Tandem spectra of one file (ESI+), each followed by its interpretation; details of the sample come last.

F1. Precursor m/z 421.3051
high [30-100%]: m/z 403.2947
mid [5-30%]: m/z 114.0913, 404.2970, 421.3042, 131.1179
Tentative composition C24H41N2O4+. Estimated probability 0.82. Collision energy 28.
Annotated peaks: 421.3042: precursor; 403.2947: C24H39N2O3+; 131.1179: C6H15N2O+; 114.0913: C6H12NO+

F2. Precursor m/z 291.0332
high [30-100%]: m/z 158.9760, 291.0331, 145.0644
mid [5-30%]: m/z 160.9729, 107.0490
Tentative composition C16H13Cl2O+. Estimated probability 0.89. Collision energy 28.
Annotated peaks: 291.0331: precursor; 158.9760: C7H5Cl2+; 145.0644: C10H9O+; 107.0490: C7H7O+

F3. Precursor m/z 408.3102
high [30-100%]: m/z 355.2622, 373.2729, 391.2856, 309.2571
[M+NH4]+ of C24H38O4; probably 12-Ketolithocholic acid, CC(CCC(=O)O)C1CCC2C3CCC4CC(O)CCC4(C)C3CC(=O)C12C or a near isomer. Likely class: Steroids and steroid derivatives. Estimated probability 0.86. Collision energy 28.
Annotated peaks: 373.2729: C24H37O3+; 355.2622: C24H35O2+; 309.2571: C23H33+
Structure candidates for C24H38O4 [M+NH4]+, most likely first: 12-Ketolithocholic acid, CC(CCC(=O)O)C1CCC2C3CCC4CC(O)CCC4(C)C3CC(=O)C12C 0.43; 3a,7k-chenodeoxy-cholic-acid, CC(CCC(=O)O)C1CCC2C3C(=O)CC4CC(O)CCC4(C)C3CCC12C 0.12; 7beta-Hydroxy-12-oxo-5beta-cholan-24-oic Acid, CC(CCC(=O)O)C1CCC2C3C(O)CC4CCCCC4(C)C3CC(=O)C12C 0.11; 3beta-Hydroxy-11-oxo-5beta-cholan-24-oic Acid, CC(CCC(=O)O)C1CCC2C3CCC4CC(O)CCC4(C)C3C(=O)CC12C 0.07; CC(CC(O)C(=O)O)C1CCC2C3CCC4CCCCC4(C)C3CC(=O)C12C 0.05; something else 0.22

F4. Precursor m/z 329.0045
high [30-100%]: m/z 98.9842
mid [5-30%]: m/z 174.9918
Tentative composition C9H19Cl3O4P+. The selected precursor is its M+2 isotope peak. Collision energy 28.

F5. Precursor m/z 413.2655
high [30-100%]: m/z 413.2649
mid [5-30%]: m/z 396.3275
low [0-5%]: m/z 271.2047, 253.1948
Tentative composition C24H38NaO4+. Estimated probability 0.52. Collision energy 28.
Annotated peaks: 413.2649: precursor; 271.2047: C19H27O+; 253.1948: C19H25+

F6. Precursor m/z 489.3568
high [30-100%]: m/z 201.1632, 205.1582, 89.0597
[M+H]+ of C30H48O5; a weak lead is euscaphic acid, CC1CCC2(C(=O)O)CCC3(C)C(=CCC4C5(C)CC(O)C(O)C(C)(C)C5CCC43C)C2C1(C)O or something close to it. Estimated probability 0.67. Collision energy 28.
Annotated peaks: 205.1582: C14H21O+; 201.1632: C15H21+
Structure candidates for C30H48O5 [M+H]+, most likely first: euscaphic acid, CC1CCC2(C(=O)O)CCC3(C)C(=CCC4C5(C)CC(O)C(O)C(C)(C)C5CCC43C)C2C1(C)O 0.48; uncaric acid, CC1CCC2(C(=O)O)CCC3(C)C(=CCC4C5(C)CCC(O)C(C)(C)C5C(O)CC43C)C2C1(C)O 0.04; something else 0.48

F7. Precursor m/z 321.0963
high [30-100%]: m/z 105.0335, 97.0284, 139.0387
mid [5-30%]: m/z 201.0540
C16H17O7+; most likely C16H16O7 as [M+H]+. No structure assigned. Likely class: Benzene and substituted derivatives. Estimated probability 0.77. Collision energy 28.
Annotated peaks: 201.0540: C12H9O3+; 139.0387: C7H7O3+; 105.0335: C7H5O+; 97.0284: C5H5O2+

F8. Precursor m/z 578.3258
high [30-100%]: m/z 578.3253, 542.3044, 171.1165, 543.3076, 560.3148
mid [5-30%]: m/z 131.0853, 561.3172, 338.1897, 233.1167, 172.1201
Precursor loses H2O to 560.3148, 2 H2O to 542.3044. Fragments with one fitting formula: 171.1165 C13H15+, 131.0853 C10H11+. Collision energy 28.

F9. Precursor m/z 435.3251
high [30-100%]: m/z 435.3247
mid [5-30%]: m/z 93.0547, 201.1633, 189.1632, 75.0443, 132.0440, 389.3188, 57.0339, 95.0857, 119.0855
Ion formula C30H43O2+; adduct and structure open. This ion alone may not settle the call. Estimated probability 0.93. Collision energy 28.
Annotated peaks: 435.3247: precursor; 201.1633: C15H21+; 189.1632: C14H21+; 119.0855: C9H11+; 95.0857: C7H11+; 75.0443: C3H7O2+; 57.0339: C3H5O+

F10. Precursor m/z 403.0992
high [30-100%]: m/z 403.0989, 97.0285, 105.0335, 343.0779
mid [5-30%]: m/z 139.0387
[M+Na]+ of C18H20O9; a weak lead is CC(=O)OCC1OC(OC(=O)c2ccccc2)C(OC(C)=O)C1OC(C)=O or something close to it. Estimated probability 0.51. Collision energy 28.
Annotated peaks: 403.0989: precursor; 343.0779: C16H16NaO7+; 139.0387: C7H7O3+; 105.0335: C7H5O+; 97.0285: C5H5O2+
Structure candidates for C18H20O9 [M+Na]+, most likely first: CC(=O)OCC1OC(OC(=O)c2ccccc2)C(OC(C)=O)C1OC(C)=O 0.35; [(2R,3S,4S,5R)-3,4,5-triacetyloxyoxan-2-yl] benzoate, CC(=O)OC1COC(OC(=O)c2ccccc2)C(OC(C)=O)C1OC(C)=O 0.09; [(3S,4R)-3,4,5-triacetyloxyoxolan-3-yl]methyl benzoate, CC(=O)OC1OCC(COC(=O)c2ccccc2)(OC(C)=O)C1OC(C)=O 0.07; CC(=O)OC1C(O)C(O)C2OC2(COC(=O)c2ccccc2)C1OC(C)=O 0.06; (3,4,5-triacetyloxyoxolan-2-yl)methyl benzoate, CC(=O)OC1OC(COC(=O)c2ccccc2)C(OC(C)=O)C1OC(C)=O 0.04; something else 0.39

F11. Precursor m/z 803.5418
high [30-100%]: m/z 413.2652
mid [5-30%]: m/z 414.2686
Tentative composition C48H76NaO8+. Estimated probability 0.89. Collision energy 28.
Annotated peaks: 413.2652: C24H38NaO4+

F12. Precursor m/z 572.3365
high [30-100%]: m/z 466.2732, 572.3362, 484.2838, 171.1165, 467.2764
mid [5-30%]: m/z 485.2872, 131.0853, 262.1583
Fragments with one fitting formula: 171.1165 C13H15+, 131.0853 C10H11+. Collision energy 28.

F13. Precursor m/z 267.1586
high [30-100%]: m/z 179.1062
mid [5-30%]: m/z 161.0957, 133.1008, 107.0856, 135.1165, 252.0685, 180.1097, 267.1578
C15H23O4+; most likely C15H22O4 as [M+H]+. No structure assigned. Estimated probability 0.86. Collision energy 28.
Annotated peaks: 267.1578: precursor; 179.1062: C11H15O2+; 161.0957: C11H13O+; 135.1165: C10H15+; 133.1008: C10H13+; 107.0856: C8H11+
Structure candidates for C15H22O4 [M+H]+, most likely first: CC(C)C(=O)OCC1OC(=O)C2C3CCCC3C12C 0.06; CCCC(=O)OC1CC(C)(C)C2=CC(=O)OC2(C)C1 (in silico) 0.04; something else 0.90

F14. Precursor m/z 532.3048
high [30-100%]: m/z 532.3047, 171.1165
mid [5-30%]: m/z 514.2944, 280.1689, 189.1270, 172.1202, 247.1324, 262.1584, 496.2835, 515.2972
C33H42NO5+; most likely C33H41NO5 as [M+H]+. No structure assigned. Estimated probability 0.80. Collision energy 28.
Annotated peaks: 532.3047: precursor; 514.2944: C33H40NO4+; 496.2835: C33H38NO3+; 280.1689: C19H22NO+; 262.1584: C19H20N+; 247.1324: C15H19O3+; 189.1270: C13H17O+; 171.1165: C13H15+
Structure candidates for C33H41NO5 [M+H]+, most likely first: COC(=O)C(C)(C)c1ccc(C(O)CCC[N+]2([O-])CCC(C(O)(c3ccccc3)c3ccccc3)CC2)cc1 (in silico) 0.14; something else 0.86

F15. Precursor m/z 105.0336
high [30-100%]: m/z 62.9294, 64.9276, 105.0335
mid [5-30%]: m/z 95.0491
Tentative composition C7H5O+. Possibly formed in the source. Some main peaks are unassigned, so the spectrum may be mixed. Collision energy 28.

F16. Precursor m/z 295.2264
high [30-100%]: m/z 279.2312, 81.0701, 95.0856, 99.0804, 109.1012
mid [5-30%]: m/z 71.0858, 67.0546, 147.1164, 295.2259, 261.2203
Ion formula C18H31O3+; adduct and structure open. Estimated probability 1.00. Collision energy 28.
Annotated peaks: 295.2259: precursor; 147.1164: C11H15+; 109.1012: C8H13+; 99.0804: C6H11O+; 95.0856: C7H11+; 81.0701: C6H9+; 71.0858: C5H11+; 67.0546: C5H7+

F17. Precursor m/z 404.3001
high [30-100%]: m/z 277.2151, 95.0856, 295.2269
Ion formula C21H42NO6+; adduct and structure open. Estimated probability 0.97. Collision energy 28.
Annotated peaks: 295.2269: C18H31O3+; 277.2151: C18H29O2+; 95.0856: C7H11+

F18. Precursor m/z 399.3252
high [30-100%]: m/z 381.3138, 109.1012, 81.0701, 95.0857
C27H43O2+; most likely C27H42O2 as [M+H]+. No structure assigned. Estimated probability 0.84. Collision energy 28.
Annotated peaks: 109.1012: C8H13+; 95.0857: C7H11+; 81.0701: C6H9+

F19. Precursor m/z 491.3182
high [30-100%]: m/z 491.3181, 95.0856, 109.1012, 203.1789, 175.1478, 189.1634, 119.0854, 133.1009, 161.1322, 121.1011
Formula candidates: C29H47O4S+ 0.88. If C29H47O4S+: assigned ions: 203.1789 C15H23+, 189.1634 C14H21+, 175.1478 C13H19+, 161.1322 C12H17+, 133.1009 C10H13+, 121.1011 C9H13+, 119.0854 C9H11+, 109.1012 C8H13+, 95.0856 C7H11+. Collision energy 28.

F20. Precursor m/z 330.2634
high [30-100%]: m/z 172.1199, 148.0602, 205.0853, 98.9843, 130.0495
Tentative composition C18H36NO4+. Collision energy 28.

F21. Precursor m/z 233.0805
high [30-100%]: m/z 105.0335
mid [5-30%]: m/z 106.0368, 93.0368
Tentative composition C13H13O4+. Estimated probability 0.79. Collision energy 28.
Annotated peaks: 105.0335: C7H5O+

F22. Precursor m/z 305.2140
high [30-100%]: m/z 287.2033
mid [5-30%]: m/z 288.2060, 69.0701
Tentative composition C16H33O3S+. Estimated probability 0.52. Collision energy 28.
Annotated peaks: 287.2033: C16H31O2S+; 69.0701: C5H9+

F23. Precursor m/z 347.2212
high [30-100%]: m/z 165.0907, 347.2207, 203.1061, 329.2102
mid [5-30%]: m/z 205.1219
C21H31O4+; most likely C21H30O4 as [M+H]+. No structure assigned. Estimated probability 0.85. Collision energy 28.
Annotated peaks: 347.2207: precursor; 329.2102: C21H29O3+; 205.1219: C13H17O2+; 203.1061: C13H15O2+; 165.0907: C10H13O2+
Structure candidates for C21H30O4 [M+H]+, most likely first: 7'-carboxy-alpha-tocotrienol, CC(=CCCC1(C)CCc2c(C)c(O)c(C)c(C)c2O1)CCC(=O)O 0.41; CCOC(=O)C(C)=CCCC1(C)CCc2c(C)c(O)c(C)c(C)c2O1 0.15; CC(=O)Oc1c(C)c(C)c2c(c1C)CCC(C)(CCCC1(C)CO1)O2 0.05; something else 0.39

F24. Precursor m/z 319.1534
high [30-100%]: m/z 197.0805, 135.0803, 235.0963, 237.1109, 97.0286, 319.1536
C18H23O5+; most likely C18H22O5 as [M+H]+. No structure assigned. Estimated probability 0.78. Collision energy 28.
Annotated peaks: 319.1536: precursor; 235.0963: C13H15O4+; 197.0805: C10H13O4+; 135.0803: C9H11O+; 97.0286: C5H5O2+
Structure candidates for C18H22O5 [M+H]+, most likely first: 2-(3-hydroxy-3-phenylpropyl)-3,5,6-trimethoxyphenol, COc1cc(OC)c(OC)c(O)c1CCC(O)c1ccccc1 0.06; CC=C(C=O)C(CC=O)CC(=O)OCCc1ccc(O)c(C)c1 0.04; something else 0.90

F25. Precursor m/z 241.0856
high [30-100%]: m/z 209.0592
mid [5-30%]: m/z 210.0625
C15H13O3+; most likely C15H12O3 as [M+H]+. No structure assigned. Estimated probability 0.88. Collision energy 28.
Annotated peaks: 209.0592: C14H9O2+

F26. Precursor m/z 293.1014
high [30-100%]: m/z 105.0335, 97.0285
Ion formula C15H17O6+; adduct and structure open. Estimated probability 0.99. Collision energy 28.
Annotated peaks: 105.0335: C7H5O+; 97.0285: C5H5O2+

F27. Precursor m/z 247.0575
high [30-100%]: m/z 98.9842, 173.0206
Tentatively glycero-3-phospho-(1'-glycerol), O=P(O)(OCC(O)CO)OCC(O)CO (C6H15O8P, [M+H]+). Estimated probability 0.65. Collision energy 28.
Annotated peaks: 173.0206: C3H10O6P+; 98.9842: H4O4P+
Structure candidates for C6H15O8P [M+H]+, most likely first: glycero-3-phospho-(1'-glycerol), O=P(O)(OCC(O)CO)OCC(O)CO 0.65; bis(1,3-dihydroxypropan-2-yl) hydrogen phosphate, O=P(O)(OC(CO)CO)OC(CO)CO 0.06; something else 0.29

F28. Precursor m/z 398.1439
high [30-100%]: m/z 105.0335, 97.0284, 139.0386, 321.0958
[M+NH4]+ of C18H20O9; a weak lead is CC(=O)OCC1OC(OC(=O)c2ccccc2)C(OC(C)=O)C1OC(C)=O or something close to it. Estimated probability 0.51. Collision energy 28.
Annotated peaks: 321.0958: C16H17O7+; 139.0386: C7H7O3+; 105.0335: C7H5O+; 97.0284: C5H5O2+
Structure candidates for C18H20O9 [M+NH4]+, most likely first: CC(=O)OC1COC(Oc2cccc(C=O)c2)C(OC(C)=O)C1OC(C)=O 0.13; CC(=O)OCC1OC(OC(=O)c2ccccc2)C(OC(C)=O)C1OC(C)=O 0.07; (3,4,5-triacetyloxyoxolan-2-yl)methyl benzoate, CC(=O)OC1OC(COC(=O)c2ccccc2)C(OC(C)=O)C1OC(C)=O 0.03; something else 0.77

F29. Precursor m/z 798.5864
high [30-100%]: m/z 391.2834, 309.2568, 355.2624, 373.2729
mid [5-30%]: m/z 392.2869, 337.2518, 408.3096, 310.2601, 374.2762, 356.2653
Tentatively 12-Ketolithocholic acid, CC(CCC(=O)O)C1CCC2C3CCC4CC(O)CCC4(C)C3CC(=O)C12C (C24H38O4, [2M+NH4]+). This ion alone may not settle the call. Estimated probability 0.55. Collision energy 28.
Annotated peaks: 408.3096: C24H42NO4+; 391.2834: C24H39O4+; 373.2729: C24H37O3+; 355.2624: C24H35O2+; 337.2518: C24H33O+; 309.2568: C23H33+

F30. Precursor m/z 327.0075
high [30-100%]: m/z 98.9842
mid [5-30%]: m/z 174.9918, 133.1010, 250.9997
Tentative composition C9H19Cl3O4P+. Estimated probability 0.80. Collision energy 28.
Structure candidates for C9H18Cl3O4P [M+H]+, most likely first: Tris(2-chloropropyl) phosphate, CC(Cl)COP(=O)(OCC(C)Cl)OCC(C)Cl 0.38; Tris(1-chloro-2-propyl)phosphate, CC(CCl)OP(=O)(OC(C)CCl)OC(C)CCl 0.17; bis(1-chloropropan-2-yl) 2-chloropropyl phosphate, CC(Cl)COP(=O)(OC(C)CCl)OC(C)CCl 0.06; 1-chloropropan-2-yl bis(2-chloropropyl) phosphate, CC(Cl)COP(=O)(OCC(C)Cl)OC(C)CCl 0.04; Tris(3-chloropropyl) phosphate, O=P(OCCCCl)(OCCCCl)OCCCCl 0.04; something else 0.31

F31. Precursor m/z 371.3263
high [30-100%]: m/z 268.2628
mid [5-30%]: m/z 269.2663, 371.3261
Ion formula C21H43N2O3+; adduct and structure open. Estimated probability 0.99. Collision energy 28.
Annotated peaks: 371.3261: precursor; 268.2628: C17H34NO+

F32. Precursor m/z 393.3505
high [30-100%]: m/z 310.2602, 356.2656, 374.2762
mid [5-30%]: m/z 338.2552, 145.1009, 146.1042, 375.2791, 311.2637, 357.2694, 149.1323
Ion formula C29H45+; adduct and structure open. This ion alone may not settle the call. Some main peaks are unassigned, so the spectrum may be mixed. Collision energy 28.

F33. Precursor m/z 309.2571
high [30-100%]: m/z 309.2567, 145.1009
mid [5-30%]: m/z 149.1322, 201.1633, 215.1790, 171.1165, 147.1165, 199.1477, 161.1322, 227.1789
Tentative composition C23H33+. The call may need more than this one scan. Estimated probability 0.68. Collision energy 28.
Annotated peaks: 309.2567: precursor; 227.1789: C17H23+; 215.1790: C16H23+; 201.1633: C15H21+; 199.1477: C15H19+; 171.1165: C13H15+; 161.1322: C12H17+; 149.1322: C11H17+; 147.1165: C11H15+; 145.1009: C11H13+

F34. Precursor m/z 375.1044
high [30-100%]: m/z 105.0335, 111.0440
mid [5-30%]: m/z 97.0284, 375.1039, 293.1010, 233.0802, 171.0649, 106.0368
Formula candidates: C17H20NaO8+ 0.82. Top candidate: [M+Na]+ of C17H20O8. If C17H20NaO8+: fragments: 293.1010 C15H17O6+, 233.0802 C13H13O4+, 171.0649 C8H11O4+, 111.0440 C6H7O2+, 105.0335 C7H5O+, 97.0284 C5H5O2+. Collision energy 28.
